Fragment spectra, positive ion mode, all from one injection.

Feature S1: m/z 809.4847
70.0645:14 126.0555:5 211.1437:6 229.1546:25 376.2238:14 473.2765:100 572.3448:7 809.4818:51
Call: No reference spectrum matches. Formula: undetermined. By mass alone: 126.0555 C6H8NO2+, 70.0645 C4H8N+. It comes off at 8.0 min.

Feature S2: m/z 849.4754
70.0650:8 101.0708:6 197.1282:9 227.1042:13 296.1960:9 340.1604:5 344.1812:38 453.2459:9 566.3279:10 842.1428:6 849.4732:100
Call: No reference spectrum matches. Formula: undetermined. By mass alone: 101.0708 C4H9N2O+, 70.0650 C4H8N+. Possible markers: 70.0650 (proline immonium). It comes off at 7.8 min.

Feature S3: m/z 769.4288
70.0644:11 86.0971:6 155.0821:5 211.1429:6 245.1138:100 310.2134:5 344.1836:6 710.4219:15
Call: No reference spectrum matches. Formula: undetermined. By mass alone: 86.0971 C5H12N+, 70.0644 C4H8N+. It comes off at 8.1 min.

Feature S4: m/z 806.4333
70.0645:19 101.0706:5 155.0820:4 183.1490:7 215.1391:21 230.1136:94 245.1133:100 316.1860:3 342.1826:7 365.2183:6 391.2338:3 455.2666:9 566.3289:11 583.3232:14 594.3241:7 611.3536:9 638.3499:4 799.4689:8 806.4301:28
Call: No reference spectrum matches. Formula: undetermined. By mass alone: 101.0706 C4H9N2O+, 70.0645 C4H8N+. Possible markers: 70.0645 (proline immonium). It comes off at 7.7 min.

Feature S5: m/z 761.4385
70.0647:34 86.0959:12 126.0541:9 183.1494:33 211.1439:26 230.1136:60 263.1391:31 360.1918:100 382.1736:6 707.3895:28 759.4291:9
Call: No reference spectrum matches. Formula: undetermined. By mass alone: 86.0959 C5H12N+, 70.0647 C4H8N+. Possible markers: 70.0647 (proline immonium). It comes off at 7.3 min.

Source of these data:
Sample origin: Burkholderia multivorans
Instrument: impact II
Time: 24 h
Strain: ATCC17616
Treatment: untreated control
Medium: LB
Extract: solid-phase extraction
Project: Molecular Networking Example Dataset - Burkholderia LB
